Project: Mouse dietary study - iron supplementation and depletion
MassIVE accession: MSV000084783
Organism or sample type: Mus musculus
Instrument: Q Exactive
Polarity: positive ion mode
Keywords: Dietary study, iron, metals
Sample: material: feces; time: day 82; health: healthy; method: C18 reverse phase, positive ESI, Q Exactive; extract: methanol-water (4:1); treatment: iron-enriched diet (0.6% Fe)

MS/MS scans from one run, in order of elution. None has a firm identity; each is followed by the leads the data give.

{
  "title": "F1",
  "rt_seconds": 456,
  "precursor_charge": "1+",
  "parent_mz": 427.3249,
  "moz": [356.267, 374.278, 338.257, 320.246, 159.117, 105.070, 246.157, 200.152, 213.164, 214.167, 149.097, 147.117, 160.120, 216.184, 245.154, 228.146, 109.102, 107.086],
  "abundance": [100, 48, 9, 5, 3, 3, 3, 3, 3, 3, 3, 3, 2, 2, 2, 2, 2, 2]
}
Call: The ion is C24H44NO5+. What was isolated is the M+1 isotope of that ion.

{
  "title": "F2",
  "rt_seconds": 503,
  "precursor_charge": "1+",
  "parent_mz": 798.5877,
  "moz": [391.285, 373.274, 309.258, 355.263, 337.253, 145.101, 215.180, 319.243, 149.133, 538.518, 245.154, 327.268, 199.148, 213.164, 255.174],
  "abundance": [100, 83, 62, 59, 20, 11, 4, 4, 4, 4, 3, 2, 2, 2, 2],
  "label": ["C24H39O4+", "C24H37O3+", "C23H33+", "C24H35O2+", "C24H33O+", "C11H13+", "C16H23+", "C24H31+", "", "", "", "", "", "", ""]
}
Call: [2M+NH4]+ of C24H38O4; probably 12-Ketolithocholic acid, CC(CCC(=O)O)C1CCC2C3CCC4CC(O)CCC4(C)C3CC(=O)C12C or a near isomer. Class: Steroids and steroid derivatives. Another ion of the same compound would help confirm this. Confidence 0.76.

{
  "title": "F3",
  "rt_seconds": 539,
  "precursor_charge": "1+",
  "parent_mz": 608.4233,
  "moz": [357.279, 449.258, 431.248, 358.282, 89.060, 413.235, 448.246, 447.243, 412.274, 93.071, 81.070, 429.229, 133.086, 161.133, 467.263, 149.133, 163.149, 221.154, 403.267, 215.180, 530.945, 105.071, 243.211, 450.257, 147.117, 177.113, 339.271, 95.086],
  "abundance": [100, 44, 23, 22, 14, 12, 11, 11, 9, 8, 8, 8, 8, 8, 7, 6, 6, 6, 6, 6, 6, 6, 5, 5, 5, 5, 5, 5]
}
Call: Low-mass fragments fit 163.149 C12H19+, 161.133 C12H17+, 149.133 C11H17+, 105.071 C8H9+, 89.060 C4H9O2+, 81.070 C6H9+.

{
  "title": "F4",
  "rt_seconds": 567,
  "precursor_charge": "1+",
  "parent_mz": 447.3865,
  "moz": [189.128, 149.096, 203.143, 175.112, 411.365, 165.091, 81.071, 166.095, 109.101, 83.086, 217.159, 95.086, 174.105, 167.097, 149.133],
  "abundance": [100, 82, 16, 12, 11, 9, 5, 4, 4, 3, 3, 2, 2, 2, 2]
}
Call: Candidate ion formulas, none certain: C26H55O3S+ 0.73. Top candidate: [M+H]+ of C26H54O3S. Under C26H55O3S+: assigned ions: 411.365 C26H51OS+, 81.071 C6H9+. Neutral losses: 2 H2O to 411.365.

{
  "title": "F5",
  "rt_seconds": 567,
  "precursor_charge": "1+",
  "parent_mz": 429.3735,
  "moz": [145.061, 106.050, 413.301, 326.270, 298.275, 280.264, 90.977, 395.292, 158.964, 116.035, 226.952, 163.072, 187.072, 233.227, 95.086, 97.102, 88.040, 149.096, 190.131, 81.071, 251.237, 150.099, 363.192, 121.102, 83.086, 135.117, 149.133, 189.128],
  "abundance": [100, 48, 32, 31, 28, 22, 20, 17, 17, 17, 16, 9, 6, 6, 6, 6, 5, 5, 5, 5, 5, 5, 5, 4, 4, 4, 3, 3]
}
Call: The ion is C29H49O2+. A better scan would help confirm this. Some main peaks are unassigned, so the spectrum may be mixed.

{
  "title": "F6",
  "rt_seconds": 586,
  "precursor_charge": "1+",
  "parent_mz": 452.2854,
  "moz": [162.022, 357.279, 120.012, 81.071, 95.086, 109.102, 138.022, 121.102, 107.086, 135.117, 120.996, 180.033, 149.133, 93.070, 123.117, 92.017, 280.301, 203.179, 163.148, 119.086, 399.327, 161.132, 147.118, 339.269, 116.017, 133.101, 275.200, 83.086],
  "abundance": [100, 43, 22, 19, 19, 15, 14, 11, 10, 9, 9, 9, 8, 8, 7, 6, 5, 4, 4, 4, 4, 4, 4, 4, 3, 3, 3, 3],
  "label": ["C5H8NO3S+", "C24H37O2+ (loss of CH5NO2S)", "C3H6NO2S+", "C6H9+", "C7H11+", "C8H13+", "C3H8NO3S+", "C9H13+", "C8H11+", "C10H15+", "C3H5O3S+", "C5H10NO4S+", "C11H17+", "C7H9+", "C9H15+", "C2H6NOS+", "C19H38N+", "C15H23+", "C12H19+", "C9H11+", "", "C12H17+", "C11H15+", "", "", "", "", ""]
}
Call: Ion C25H42NO4S+, likely [M+H]+ of C25H41NO4S; structure open. Confidence 0.70.
Structure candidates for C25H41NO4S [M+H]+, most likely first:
- CC(=O)NC(CS(=O)CC=C(C)CCC=C(C)CCC=C(C)CCC=C(C)C)C(=O)O (0.52)
- not listed (0.48)

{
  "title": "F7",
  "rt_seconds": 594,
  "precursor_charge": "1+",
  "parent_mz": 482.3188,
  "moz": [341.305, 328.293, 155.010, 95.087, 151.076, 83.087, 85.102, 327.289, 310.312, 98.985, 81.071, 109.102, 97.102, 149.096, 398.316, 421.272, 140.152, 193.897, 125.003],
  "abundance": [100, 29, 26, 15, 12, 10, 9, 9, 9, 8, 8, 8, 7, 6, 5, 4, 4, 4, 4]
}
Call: Low-mass fragments fit 109.102 C8H13+, 97.102 C7H13+, 85.102 C6H13+.

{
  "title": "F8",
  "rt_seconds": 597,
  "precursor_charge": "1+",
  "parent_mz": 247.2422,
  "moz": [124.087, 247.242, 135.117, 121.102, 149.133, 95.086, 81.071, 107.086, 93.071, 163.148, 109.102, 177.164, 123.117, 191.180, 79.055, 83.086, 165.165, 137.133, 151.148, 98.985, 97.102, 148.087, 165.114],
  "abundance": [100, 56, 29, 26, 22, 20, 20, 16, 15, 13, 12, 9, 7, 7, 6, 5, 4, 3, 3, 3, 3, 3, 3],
  "label": ["", "C18H31+ precursor", "C10H15+", "C9H13+", "C11H17+ (loss of C7H14)", "C7H11+", "C6H9+", "C8H11+", "C7H9+", "C12H19+ (loss of C6H12)", "C8H13+", "C13H21+ (loss of C5H10)", "C9H15+", "C14H23+ (loss of C4H8)", "C6H7+", "C6H11+", "", "", "", "", "", "", ""]
}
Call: The ion is C18H31+. Confidence 1.00.
Structure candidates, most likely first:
- octadeca-7,9,12-trien-6-ol, CCCCCC=CCC=CC=CC(O)CCCCC as [M+H-H2O]+ (0.16)
- octadeca-9,12,15-trien-8-ol, CCC=CCC=CCC=CC(O)CCCCCCC as [M+H-H2O]+ (0.08)
- octadeca-3,6,9,12-tetraene, CCC=CCC=CCC=CCC=CCCCCC as [M+H]+ (0.06)
- not listed (0.70)

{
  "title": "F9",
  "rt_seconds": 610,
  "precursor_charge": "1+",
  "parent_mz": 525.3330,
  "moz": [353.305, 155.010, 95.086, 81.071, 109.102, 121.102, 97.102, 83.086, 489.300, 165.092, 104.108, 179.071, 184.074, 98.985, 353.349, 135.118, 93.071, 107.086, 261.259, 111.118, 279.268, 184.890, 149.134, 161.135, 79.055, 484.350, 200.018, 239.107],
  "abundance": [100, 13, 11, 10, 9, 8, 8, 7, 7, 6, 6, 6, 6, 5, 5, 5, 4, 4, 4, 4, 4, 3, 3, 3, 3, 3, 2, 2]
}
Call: Candidate ion formulas, none certain: C31H45N2O5+ 0.33. Low-mass fragments fit 165.092 C10H13O2+, 121.102 C9H13+, 109.102 C8H13+, 104.108 C5H14NO+, 97.102 C7H13+, 95.086 C7H11+, 83.086 C6H11+, 81.071 C6H9+.

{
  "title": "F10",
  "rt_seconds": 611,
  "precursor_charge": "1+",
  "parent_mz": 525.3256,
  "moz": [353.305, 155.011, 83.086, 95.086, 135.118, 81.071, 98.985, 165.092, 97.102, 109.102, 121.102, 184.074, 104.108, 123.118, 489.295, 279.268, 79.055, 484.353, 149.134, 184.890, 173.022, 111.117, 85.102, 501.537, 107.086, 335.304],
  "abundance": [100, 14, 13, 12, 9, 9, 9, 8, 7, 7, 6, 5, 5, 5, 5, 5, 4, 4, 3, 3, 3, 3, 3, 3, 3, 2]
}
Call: Low-mass fragments fit 165.092 C10H13O2+, 121.102 C9H13+, 109.102 C8H13+, 104.108 C5H14NO+, 97.102 C7H13+, 95.086 C7H11+, 83.086 C6H11+, 81.071 C6H9+.

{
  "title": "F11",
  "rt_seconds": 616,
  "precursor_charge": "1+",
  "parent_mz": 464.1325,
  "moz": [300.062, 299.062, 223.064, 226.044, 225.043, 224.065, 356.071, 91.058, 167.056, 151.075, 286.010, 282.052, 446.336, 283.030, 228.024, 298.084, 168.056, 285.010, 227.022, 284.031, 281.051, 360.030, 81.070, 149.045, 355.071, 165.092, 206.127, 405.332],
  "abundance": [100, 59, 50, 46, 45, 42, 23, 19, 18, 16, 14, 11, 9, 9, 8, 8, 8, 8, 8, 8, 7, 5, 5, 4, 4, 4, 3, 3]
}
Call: Likely siloxane background ion. Confidence 0.95.

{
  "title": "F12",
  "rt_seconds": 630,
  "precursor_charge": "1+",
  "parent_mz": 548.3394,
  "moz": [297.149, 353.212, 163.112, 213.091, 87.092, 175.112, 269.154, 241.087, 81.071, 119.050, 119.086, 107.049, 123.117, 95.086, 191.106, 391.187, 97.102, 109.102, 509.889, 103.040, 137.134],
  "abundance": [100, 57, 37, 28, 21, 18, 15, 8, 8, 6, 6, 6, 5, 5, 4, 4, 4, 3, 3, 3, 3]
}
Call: Low-mass fragments fit 163.112 C11H15O+, 123.117 C9H15+, 119.086 C9H11+, 107.049 C7H7O+, 87.092 C4H11N2+, 81.071 C6H9+.

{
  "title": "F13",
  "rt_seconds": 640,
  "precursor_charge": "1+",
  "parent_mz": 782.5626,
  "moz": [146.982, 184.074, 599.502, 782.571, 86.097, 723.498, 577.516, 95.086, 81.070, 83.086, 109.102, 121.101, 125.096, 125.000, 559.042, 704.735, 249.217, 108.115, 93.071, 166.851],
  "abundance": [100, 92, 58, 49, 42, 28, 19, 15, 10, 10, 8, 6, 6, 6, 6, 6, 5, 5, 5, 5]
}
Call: Low-mass fragments fit 125.096 C8H13O+, 121.101 C9H13+, 109.102 C8H13+, 95.086 C7H11+, 86.097 C5H12N+, 83.086 C6H11+, 81.070 C6H9+.

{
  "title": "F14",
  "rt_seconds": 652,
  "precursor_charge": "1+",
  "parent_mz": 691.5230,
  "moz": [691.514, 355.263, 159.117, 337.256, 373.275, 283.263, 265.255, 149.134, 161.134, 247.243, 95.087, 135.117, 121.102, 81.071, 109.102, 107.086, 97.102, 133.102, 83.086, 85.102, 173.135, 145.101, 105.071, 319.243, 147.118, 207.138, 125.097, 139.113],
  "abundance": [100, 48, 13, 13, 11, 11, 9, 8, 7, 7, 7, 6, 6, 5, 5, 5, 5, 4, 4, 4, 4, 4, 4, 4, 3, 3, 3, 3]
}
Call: Low-mass fragments fit 159.117 C12H15+, 149.134 C11H17+, 145.101 C11H13+, 139.113 C9H15O+, 135.117 C10H15+, 133.102 C10H13+, 121.102 C9H13+, 109.102 C8H13+, 107.086 C8H11+, 97.102 C7H13+, 95.087 C7H11+, 85.102 C6H13+, 83.086 C6H11+, 81.071 C6H9+.

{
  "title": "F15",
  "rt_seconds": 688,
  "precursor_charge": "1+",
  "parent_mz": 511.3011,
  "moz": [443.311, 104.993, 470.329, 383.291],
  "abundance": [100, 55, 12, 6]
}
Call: Candidate ion formulas, none certain: C26H43N2O8+ 0.17.
